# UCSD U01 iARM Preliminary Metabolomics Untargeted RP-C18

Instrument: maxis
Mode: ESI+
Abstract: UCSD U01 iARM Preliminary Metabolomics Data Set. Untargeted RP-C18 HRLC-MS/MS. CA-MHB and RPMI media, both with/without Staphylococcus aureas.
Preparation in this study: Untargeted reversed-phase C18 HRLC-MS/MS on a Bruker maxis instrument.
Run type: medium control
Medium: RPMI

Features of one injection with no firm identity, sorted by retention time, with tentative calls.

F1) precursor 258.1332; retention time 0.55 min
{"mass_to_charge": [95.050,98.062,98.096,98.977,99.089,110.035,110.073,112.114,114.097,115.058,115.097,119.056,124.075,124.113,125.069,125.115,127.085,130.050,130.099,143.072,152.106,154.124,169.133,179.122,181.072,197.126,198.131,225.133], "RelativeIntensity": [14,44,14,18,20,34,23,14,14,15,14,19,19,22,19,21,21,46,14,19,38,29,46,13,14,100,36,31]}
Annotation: Fragments with one fitting formula: 124.113 C8H14N+, 112.114 C7H14N+, 98.096 C6H12N+.

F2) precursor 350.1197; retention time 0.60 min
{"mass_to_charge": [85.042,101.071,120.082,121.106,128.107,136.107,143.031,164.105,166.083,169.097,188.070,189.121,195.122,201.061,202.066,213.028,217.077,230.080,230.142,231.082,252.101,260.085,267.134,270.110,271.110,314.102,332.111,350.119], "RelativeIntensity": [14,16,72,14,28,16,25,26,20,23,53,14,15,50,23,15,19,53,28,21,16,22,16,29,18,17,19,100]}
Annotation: Ranked ion formulas (unconfirmed): C12H20N3O9+, score 0.61. Top candidate: [M+H]+ of C12H19N3O9. If C12H20N3O9+: fragment formulas: 332.111 C12H18N3O8+, 314.102 C12H16N3O7+, 270.110 C11H16N3O5+, 252.101 C11H14N3O4+, 230.142 C11H20NO4+, 230.080 C8H12N3O5+, 201.061 C5H13O8+, 188.070 C11H10NO2+, 169.097 C8H13N2O2+, 166.083 C4H12N3O4+, 136.107 C4H14N3O2+, 128.107 C7H14NO+, 120.082 C8H10N+, 101.071 C4H9N2O+, 85.042 C3H5N2O+. Precursor loses H2O to 332.111, 2 H2O to 314.102, C6H10O5 to 188.070.

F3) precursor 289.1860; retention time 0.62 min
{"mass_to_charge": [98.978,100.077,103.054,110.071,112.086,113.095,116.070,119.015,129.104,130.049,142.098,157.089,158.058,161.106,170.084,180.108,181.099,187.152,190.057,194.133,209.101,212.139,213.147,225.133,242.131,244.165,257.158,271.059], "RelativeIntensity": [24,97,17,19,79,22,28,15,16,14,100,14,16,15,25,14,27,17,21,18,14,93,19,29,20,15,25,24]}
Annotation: Precursor loses CH3NO to 244.165. Fragments with one fitting formula: 116.070 C5H10NO2+.

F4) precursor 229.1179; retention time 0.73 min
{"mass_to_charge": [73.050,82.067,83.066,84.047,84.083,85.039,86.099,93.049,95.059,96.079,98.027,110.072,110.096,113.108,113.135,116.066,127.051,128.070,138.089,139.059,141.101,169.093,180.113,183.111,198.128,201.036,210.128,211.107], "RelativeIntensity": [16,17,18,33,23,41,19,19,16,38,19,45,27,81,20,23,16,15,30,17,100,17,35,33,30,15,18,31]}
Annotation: Ion C10H17N2O4+, likely [M+H]+ of C10H16N2O4; structure open.

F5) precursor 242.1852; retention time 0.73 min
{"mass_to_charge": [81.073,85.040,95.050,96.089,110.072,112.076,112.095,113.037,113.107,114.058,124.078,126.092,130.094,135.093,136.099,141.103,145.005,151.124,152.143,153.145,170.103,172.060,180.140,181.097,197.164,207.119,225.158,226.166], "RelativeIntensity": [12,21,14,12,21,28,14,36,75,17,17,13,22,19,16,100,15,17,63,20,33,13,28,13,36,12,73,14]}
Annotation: Ion C12H24N3O2+, likely [M+H]+ of C12H23N3O2; structure open. A better scan would help confirm this. Confidence 0.79.
Structure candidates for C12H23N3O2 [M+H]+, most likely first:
- 3-(4-aminobutyl)-6-(2-methylpropyl)piperazine-2,5-dione, CC(C)CC1NC(=O)C(CCCCN)NC1=O 21%
- 3-(4-aminobutyl)-6-[(2S)-butan-2-yl]piperazine-2,5-dione, CCC(C)C1NC(=O)C(CCCCN)NC1=O (in silico) 6%
- none of these 73%
Peak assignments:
- 85.040 C3H5N2O+ loss of C9H19NO
- 95.050 C6H7O+ loss of C6H17N3O
- 110.072 C5H8N3+ loss of C7H16O2
- 112.076 C6H10NO+ loss of C6H14N2O
- 113.037 C4H5N2O2+ loss of C8H19N
- 113.107 C6H13N2+ loss of C6H11NO2
- 124.078 C7H10NO+ loss of C5H14N2O
- 126.092 C7H12NO+ loss of C5H12N2O
- 141.103 C7H13N2O+ loss of C5H11NO
- 151.124 C9H15N2+ loss of C3H9NO2
- 152.143 C10H18N+ loss of C2H6N2O2
- 180.140 C11H18NO+ loss of CH6N2O
- 197.164 C11H21N2O+ loss of CH3NO

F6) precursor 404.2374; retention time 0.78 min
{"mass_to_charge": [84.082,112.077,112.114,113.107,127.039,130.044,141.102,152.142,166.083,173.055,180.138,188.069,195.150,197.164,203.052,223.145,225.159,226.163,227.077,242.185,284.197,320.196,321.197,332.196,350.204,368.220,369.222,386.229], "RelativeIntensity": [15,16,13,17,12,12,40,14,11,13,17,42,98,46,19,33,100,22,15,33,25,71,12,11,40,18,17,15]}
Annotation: Ranked ion formulas (unconfirmed): C18H34N3O7+, score 0.39. Precursor loses H2O to 386.229, 2 H2O to 368.220, 3 H2O to 350.204, C6H10O5 to 242.185. Fragments with one fitting formula: 113.107 C6H13N2+, 112.114 C7H14N+, 84.082 C5H10N+.

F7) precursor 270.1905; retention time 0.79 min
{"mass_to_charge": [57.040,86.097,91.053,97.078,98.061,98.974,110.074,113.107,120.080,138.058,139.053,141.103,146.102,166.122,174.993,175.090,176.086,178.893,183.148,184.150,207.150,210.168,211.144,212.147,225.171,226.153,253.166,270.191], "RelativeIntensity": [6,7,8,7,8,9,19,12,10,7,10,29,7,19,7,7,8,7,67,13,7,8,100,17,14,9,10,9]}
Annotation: Ion C12H24N5O2+, likely [M+H]+ of C12H23N5O2; structure open. A better scan would help confirm this. Confidence 0.72.
Structure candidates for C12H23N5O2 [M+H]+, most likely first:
- cyclo(L-Leu-Arg), CC(C)CC1NC(=O)C(CCCNC(=N)N)NC1=O 44%
- CCC(C)C1NC(=O)C(CCCNC(=N)N)NC1=O (in silico) 4%
- none of these 52%
Peak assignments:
- 86.097 C5H12N+ loss of C7H12N4O2
- 97.078 C5H9N2+ loss of C7H15N3O2
- 98.061 C5H8NO+ loss of C7H16N4O
- 113.107 C6H13N2+ loss of C6H11N3O2
- 120.080 C8H10N+ loss of C4H14N4O2
- 141.103 C7H13N2O+ loss of C5H11N3O
- 166.122 C10H16NO+ loss of C2H8N4O
- 211.144 C11H19N2O2+ loss of CH5N3
- 225.171 C11H21N4O+ loss of CH3NO
- 226.153 C11H20N3O2+ loss of CH4N2
- 253.166 C12H21N4O2+ loss of NH3
- 270.191 C12H24N5O2+ precursor

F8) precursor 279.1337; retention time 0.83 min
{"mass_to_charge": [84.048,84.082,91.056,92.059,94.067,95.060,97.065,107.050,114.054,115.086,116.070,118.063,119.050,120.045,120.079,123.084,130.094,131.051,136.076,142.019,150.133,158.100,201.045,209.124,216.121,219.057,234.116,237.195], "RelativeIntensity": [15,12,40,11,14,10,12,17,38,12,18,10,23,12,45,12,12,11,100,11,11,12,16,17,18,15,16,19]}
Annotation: Ion C14H19N2O4+, likely [M+H]+ of C14H18N2O4; structure open. Class: Carboxylic acids and derivatives. A better scan would help confirm this. Confidence 0.77.
Peak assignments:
- 84.082 C5H10N+ loss of C9H9NO4
- 91.056 C7H7+ loss of C7H12N2O4
- 94.067 C6H8N+ loss of C8H11NO4
- 95.060 C5H7N2+ loss of C9H12O4
- 97.065 C6H9O+ loss of C8H10N2O3
- 107.050 C7H7O+ loss of C7H12N2O3
- 114.054 C5H8NO2+ loss of C9H11NO2
- 115.086 C5H11N2O+ loss of C9H8O3
- 116.070 C5H10NO2+ loss of C9H9NO2
- 119.050 C8H7O+ loss of C6H12N2O3
- 120.045 C7H6NO+ loss of C7H13NO3
- 131.051 C9H7O+ loss of C5H12N2O3
- 136.076 C8H10NO+ loss of C6H9NO3

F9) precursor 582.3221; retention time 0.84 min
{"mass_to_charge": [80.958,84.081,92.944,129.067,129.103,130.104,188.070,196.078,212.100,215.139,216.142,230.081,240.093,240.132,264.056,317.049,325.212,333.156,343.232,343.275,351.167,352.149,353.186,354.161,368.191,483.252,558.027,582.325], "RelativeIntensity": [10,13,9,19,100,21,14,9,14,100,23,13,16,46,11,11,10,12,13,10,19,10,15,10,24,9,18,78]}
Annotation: Ion C26H44N7O8+, likely [M+H]+ of C26H43N7O8; structure open. Class: Polypeptides. A better scan would help confirm this. Confidence 0.92.
Peak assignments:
- 84.081 C5H10N+
- 129.067 C5H9N2O2+
- 129.103 C6H13N2O+
- 215.139 C10H19N2O3+
- 240.093 C5H14N5O6+
- 240.132 C6H18N5O5+
- 353.186 C16H25N4O5+
- 354.161 C11H24N5O8+
- 483.252 C22H35N4O8+ loss of C4H9N3
- 582.325 C26H44N7O8+ precursor

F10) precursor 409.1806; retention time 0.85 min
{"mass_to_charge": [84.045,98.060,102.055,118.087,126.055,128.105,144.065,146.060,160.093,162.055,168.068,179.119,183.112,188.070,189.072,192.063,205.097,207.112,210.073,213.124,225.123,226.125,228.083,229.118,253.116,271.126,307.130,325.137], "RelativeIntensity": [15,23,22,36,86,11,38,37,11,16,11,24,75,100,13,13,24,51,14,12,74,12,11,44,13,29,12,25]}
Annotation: Precursor loses C6H12O6 to 229.118. Fragments with one fitting formula: 118.087 C5H12NO2+, 102.055 C4H8NO2+, 84.045 C4H6NO+. Often a marker: 84.045 (glutamate or glutamine fragment); isomers are possible.

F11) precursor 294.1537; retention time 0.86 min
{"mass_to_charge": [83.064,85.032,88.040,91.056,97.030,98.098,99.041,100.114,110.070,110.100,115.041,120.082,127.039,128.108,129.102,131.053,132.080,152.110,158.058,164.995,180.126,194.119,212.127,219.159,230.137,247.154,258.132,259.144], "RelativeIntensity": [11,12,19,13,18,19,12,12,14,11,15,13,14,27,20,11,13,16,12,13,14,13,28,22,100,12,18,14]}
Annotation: Ion C12H24NO7+, likely [M+H]+ of C12H23NO7; structure open. A better scan would help confirm this. Confidence 0.76.
Peak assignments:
- 88.040 C3H6NO2+
- 91.056 C7H7+
- 97.030 C5H5O2+ loss of C7H19NO5
- 98.098 C6H12N+ loss of C6H12O7
- 100.114 C6H14N+ loss of C6H10O7
- 120.082 C8H10N+ loss of C4H14O7
- 127.039 C6H7O3+ loss of C6H17NO4
- 128.108 C7H14NO+ loss of C5H10O6
- 132.080 C9H10N+ loss of C3H14O7
- 180.126 C7H18NO4+ loss of C5H6O3
- 194.119 C11H16NO2+ loss of CH8O5
- 212.127 C11H18NO3+ loss of CH6O4
- 219.159 C11H23O4+ loss of CHNO3
- 230.137 C11H20NO4+ loss of CH2O2 + H2O
- 258.132 C12H20NO5+ loss of 2 H2O

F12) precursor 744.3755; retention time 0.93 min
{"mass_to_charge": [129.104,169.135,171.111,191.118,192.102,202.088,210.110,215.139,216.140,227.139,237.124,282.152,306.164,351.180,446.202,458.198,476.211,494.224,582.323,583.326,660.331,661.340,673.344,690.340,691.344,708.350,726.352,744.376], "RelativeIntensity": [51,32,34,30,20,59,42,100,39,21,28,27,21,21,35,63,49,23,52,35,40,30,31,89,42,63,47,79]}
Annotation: Precursor loses C6H10O5 to 582.323.

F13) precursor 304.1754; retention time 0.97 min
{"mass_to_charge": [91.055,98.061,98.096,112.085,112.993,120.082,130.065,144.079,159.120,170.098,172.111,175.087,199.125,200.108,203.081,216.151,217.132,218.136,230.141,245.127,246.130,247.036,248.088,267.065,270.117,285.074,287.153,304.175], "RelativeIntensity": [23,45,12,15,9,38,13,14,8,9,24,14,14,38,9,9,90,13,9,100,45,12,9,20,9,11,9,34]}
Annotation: [M+H]+ of C15H21N5O2; probably N=C(N)NCCCC1NC(=O)C(Cc2ccccc2)NC1=O or a near isomer. Class: Carboxylic acids and derivatives. Confidence 0.75.
Structure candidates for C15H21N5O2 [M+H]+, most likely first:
- N=C(N)NCCCC1NC(=O)C(Cc2ccccc2)NC1=O 75%
- none of these 25%
Peak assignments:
- 91.055 C7H7+
- 98.061 C5H8NO+
- 98.096 C6H12N+
- 120.082 C8H10N+ loss of C7H12N4O2
- 130.065 C9H8N+ loss of C6H14N4O2
- 144.079 C5H10N3O2+ loss of C10H12N2
- 170.098 C12H12N+ loss of C3H10N4O2
- 172.111 C12H14N+ loss of C3H8N4O2
- 175.087 C10H11N2O+ loss of C5H11N3O
- 199.125 C13H15N2+ loss of C2H7N3O2
- 200.108 C13H14NO+ loss of C2H8N4O
- 203.081 C11H11N2O2+ loss of C4H11N3
- 216.151 C13H18N3+ loss of C2H4N2O2
- 230.141 C12H16N5+ loss of C3H6O2
- 245.127 C14H17N2O2+ loss of CH5N3
- 287.153 C15H19N4O2+ loss of NH3
- 304.175 C15H22N5O2+ precursor

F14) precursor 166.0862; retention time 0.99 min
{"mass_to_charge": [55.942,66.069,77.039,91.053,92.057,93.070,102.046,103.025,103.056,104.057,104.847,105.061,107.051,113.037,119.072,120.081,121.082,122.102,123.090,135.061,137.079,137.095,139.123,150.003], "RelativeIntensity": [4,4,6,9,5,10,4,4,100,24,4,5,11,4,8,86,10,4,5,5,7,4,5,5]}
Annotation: [M+H]+ of C9H11NO2; best candidate, uncertain: Phenylalanine, NC(Cc1ccccc1)C(=O)O. Confidence 0.52.
Structure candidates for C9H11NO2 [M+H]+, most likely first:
- Phenylalanine, NC(Cc1ccccc1)C(=O)O 52%
- none of these 48%
Peak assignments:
- 77.039 C6H5+ loss of C3H7NO2
- 91.053 C7H7+ loss of C2H5NO2
- 93.070 C7H9+ loss of C2H3NO2
- 103.056 C8H7+ loss of CH5NO2
- 107.051 C7H7O+ loss of C2H5NO
- 113.037 C9H5+ loss of 2 H2O + NH3
- 120.081 C8H10N+ loss of CH2O2

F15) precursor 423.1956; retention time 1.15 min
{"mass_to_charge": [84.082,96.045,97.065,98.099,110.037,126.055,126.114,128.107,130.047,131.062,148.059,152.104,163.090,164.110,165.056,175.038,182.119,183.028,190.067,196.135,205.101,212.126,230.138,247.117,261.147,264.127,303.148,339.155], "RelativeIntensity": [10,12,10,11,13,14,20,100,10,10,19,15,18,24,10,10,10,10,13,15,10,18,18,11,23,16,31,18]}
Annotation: Precursor loses C6H10O5 to 261.147. Fragments with one fitting formula: 84.082 C5H10N+.

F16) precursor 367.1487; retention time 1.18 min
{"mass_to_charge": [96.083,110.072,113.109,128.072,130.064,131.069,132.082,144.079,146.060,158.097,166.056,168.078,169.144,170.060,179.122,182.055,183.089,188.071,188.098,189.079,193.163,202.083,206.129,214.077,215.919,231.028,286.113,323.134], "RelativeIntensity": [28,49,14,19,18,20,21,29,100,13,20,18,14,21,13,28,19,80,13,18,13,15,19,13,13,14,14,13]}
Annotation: Ion C17H23N2O7+, likely [M+H]+ of C17H22N2O7; structure open. A better scan would help confirm this. Confidence 0.82.
Peak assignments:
- 96.083 C6H10N+
- 113.109 C6H13N2+
- 128.072 C6H10NO2+
- 130.064 C9H8N+
- 132.082 C9H10N+
- 146.060 C9H8NO+
- 158.097 C11H12N+
- 170.060 C11H8NO+ loss of C6H15NO6
- 183.089 C6H15O6+ loss of C11H8N2O
- 188.071 C11H10NO2+ loss of C6H13NO5
- 231.028 C7H7N2O7+ loss of C10H16

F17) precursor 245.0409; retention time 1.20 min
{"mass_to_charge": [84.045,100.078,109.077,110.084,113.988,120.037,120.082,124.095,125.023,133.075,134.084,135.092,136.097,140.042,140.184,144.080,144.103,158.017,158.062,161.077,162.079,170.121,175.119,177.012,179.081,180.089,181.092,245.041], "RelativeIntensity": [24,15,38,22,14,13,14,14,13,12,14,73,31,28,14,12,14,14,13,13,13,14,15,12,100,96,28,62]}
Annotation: Ranked ion formulas (unconfirmed): C9H13N2O2S2+, score 0.21. Fragments with one fitting formula: 84.045 C4H6NO+. Often a marker: 84.045 (glutamate or glutamine fragment); isomers are possible.

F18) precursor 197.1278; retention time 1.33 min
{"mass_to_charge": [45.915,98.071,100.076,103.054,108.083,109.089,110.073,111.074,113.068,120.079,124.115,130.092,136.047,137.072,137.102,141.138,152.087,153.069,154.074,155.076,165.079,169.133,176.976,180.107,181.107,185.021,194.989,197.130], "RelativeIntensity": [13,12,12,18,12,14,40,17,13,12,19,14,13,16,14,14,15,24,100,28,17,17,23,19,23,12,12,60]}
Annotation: Tentative composition C10H17N2O2+. A better scan would help confirm this. Some main peaks are unassigned, so the spectrum may be mixed.

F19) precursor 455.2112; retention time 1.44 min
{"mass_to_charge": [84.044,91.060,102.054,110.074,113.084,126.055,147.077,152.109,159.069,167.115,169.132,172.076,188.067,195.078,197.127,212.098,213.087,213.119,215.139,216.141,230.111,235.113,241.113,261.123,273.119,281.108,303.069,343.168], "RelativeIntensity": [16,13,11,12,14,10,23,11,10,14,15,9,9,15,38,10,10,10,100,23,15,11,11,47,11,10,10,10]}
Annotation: Tentative composition C20H31N4O8+. A better scan would help confirm this. Confidence 0.71.
Peak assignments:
- 84.044 C4H6NO+
- 102.054 C4H8NO2+
- 126.055 C6H8NO2+
- 147.077 C5H11N2O3+
- 152.109 C9H14NO+
- 167.115 C4H15N4O3+
- 172.076 C11H10NO+
- 188.067 C6H10N3O4+
- 195.078 C9H11N2O3+
- 197.127 C5H17N4O4+
- 213.087 C9H13N2O4+
- 213.119 C5H17N4O5+
- 215.139 C10H19N2O3+
- 235.113 C17H15O+
- 241.113 C6H17N4O6+
- 273.119 C10H17N4O5+ loss of C10H14O3
- 281.108 C8H17N4O7+ loss of C12H14O
- 343.168 C19H23N2O4+ loss of CH8N2O4
